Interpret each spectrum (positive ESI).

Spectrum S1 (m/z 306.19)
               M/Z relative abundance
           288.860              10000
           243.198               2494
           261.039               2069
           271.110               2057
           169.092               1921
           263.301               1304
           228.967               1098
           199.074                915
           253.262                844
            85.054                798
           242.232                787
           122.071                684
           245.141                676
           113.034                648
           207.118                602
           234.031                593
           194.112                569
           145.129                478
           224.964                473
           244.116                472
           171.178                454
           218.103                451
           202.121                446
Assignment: Fragments with one fitting formula: 122.071 C6H8N3+, 113.034 C4H5N2O2+. RT 45 s.

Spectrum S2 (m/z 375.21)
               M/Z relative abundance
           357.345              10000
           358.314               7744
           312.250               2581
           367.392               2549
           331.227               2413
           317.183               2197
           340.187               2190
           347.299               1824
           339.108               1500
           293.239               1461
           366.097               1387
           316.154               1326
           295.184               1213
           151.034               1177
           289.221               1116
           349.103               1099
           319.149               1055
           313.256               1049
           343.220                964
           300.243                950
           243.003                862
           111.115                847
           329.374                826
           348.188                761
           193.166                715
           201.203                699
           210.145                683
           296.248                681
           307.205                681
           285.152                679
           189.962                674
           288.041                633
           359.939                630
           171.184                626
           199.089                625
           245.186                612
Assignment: Fragments with one fitting formula: 171.184 C10H23N2+. RT 159 s.

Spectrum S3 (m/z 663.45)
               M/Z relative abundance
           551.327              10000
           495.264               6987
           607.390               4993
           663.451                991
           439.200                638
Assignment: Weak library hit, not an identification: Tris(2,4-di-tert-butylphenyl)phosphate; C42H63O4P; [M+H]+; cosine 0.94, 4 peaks. RT 42 s.

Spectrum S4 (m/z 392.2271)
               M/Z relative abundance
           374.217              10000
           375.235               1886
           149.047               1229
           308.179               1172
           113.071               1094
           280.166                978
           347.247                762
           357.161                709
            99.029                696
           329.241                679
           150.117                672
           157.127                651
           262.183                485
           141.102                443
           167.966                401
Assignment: No annotation. RT 31 s.

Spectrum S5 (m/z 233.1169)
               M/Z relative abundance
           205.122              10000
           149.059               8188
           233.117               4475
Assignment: No annotation. RT 168 s.

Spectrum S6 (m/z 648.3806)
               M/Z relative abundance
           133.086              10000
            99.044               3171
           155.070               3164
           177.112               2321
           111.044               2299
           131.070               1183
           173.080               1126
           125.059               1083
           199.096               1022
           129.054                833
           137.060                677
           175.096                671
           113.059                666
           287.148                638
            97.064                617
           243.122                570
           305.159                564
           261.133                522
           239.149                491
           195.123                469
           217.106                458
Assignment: Fragments with one fitting formula: 155.070 C8H11O3+, 137.060 C8H9O2+, 133.086 C6H13O3+, 131.070 C6H11O3+, 129.054 C6H9O3+, 125.059 C7H9O2+, 113.059 C6H9O2+, 111.044 C6H7O2+, 99.044 C5H7O2+. RT 186 s.

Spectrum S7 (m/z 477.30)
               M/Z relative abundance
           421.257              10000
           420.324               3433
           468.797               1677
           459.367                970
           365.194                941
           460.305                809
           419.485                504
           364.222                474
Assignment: Unassigned. RT 176 s.

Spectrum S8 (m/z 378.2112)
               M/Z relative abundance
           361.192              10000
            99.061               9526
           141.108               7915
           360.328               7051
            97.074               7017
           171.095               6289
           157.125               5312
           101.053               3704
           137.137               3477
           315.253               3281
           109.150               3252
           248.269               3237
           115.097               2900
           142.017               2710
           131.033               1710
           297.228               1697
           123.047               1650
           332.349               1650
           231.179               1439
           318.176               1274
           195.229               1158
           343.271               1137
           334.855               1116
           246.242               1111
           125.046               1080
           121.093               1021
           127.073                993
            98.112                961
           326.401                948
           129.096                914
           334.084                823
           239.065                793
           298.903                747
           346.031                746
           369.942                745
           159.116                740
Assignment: Fragments with one fitting formula: 159.116 C12H15+, 115.097 C4H11N4+. RT 148 s.

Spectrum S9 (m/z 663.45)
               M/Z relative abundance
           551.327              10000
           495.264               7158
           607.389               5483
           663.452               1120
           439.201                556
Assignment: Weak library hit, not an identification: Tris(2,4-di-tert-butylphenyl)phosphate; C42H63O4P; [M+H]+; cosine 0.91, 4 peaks. RT 108 s.

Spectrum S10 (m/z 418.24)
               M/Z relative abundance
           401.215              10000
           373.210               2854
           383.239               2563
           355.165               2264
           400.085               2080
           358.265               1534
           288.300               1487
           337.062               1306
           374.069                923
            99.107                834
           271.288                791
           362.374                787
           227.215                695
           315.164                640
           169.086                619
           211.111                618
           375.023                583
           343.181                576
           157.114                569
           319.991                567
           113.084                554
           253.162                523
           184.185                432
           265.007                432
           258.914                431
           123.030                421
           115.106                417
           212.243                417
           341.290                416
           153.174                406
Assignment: Fragments with one fitting formula: 169.086 C9H13O3+. RT 111 s.

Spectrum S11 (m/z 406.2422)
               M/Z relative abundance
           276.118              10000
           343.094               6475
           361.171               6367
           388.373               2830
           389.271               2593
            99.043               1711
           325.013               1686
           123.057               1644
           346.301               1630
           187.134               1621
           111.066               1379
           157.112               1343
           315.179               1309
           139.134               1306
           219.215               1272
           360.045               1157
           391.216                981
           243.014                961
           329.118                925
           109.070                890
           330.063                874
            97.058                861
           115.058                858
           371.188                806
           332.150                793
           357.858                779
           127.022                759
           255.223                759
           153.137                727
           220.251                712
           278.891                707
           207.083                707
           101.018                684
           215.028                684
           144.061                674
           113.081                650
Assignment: Fragments with one fitting formula: 113.081 C4H9N4+, 111.066 C4H7N4+. RT 21 s.

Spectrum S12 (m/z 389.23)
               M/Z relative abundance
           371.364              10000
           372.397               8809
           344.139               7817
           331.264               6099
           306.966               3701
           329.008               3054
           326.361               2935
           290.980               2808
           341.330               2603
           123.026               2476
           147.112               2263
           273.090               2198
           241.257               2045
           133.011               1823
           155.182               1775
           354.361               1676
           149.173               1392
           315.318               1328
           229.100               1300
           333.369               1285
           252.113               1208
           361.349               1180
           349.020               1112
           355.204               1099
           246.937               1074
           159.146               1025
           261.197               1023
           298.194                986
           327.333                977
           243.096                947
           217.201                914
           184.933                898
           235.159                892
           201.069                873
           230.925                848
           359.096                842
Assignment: Fragments with one fitting formula: 147.112 C6H15N2O2+. RT 50 s.

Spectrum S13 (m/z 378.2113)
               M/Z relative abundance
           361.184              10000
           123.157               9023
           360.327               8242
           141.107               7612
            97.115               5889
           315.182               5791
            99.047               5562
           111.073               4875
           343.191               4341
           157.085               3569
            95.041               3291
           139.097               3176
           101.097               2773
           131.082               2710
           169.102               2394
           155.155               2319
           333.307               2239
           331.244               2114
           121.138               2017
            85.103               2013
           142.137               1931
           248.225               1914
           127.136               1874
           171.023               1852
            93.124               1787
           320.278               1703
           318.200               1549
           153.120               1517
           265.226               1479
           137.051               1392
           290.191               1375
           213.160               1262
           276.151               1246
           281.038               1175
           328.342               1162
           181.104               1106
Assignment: Fragments with one fitting formula: 139.097 C6H11N4+. RT 66 s.

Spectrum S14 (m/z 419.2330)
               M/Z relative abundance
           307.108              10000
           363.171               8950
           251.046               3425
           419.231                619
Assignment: No confident match or formula. RT 172 s.

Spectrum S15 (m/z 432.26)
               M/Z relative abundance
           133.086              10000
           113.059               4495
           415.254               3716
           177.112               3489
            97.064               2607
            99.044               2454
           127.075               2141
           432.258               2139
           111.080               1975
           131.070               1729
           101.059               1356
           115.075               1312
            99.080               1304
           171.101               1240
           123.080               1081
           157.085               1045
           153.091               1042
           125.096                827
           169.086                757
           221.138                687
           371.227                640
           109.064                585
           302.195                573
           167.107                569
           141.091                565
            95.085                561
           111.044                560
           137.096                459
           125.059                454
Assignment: Fragments with one fitting formula: 171.101 C9H15O3+, 167.107 C10H15O2+, 141.091 C8H13O2+, 133.086 C6H13O3+, 131.070 C6H11O3+, 127.075 C7H11O2+, 125.096 C8H13O+, 123.080 C8H11O+, 115.075 C6H11O2+, 113.059 C6H9O2+, 111.080 C7H11O+, 111.044 C6H7O2+, 101.059 C5H9O2+, 99.044 C5H7O2+, 95.085 C7H11+. RT 184 s.

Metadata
Species: Homo sapiens
Mass spectrometer: LTQ Orbitrap Velos
Extract: MPLEx chloroform phase (lipids)
Method: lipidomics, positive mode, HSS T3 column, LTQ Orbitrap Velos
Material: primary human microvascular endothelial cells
Treatment: icMERS-CoV infection
Time: 12 h
Data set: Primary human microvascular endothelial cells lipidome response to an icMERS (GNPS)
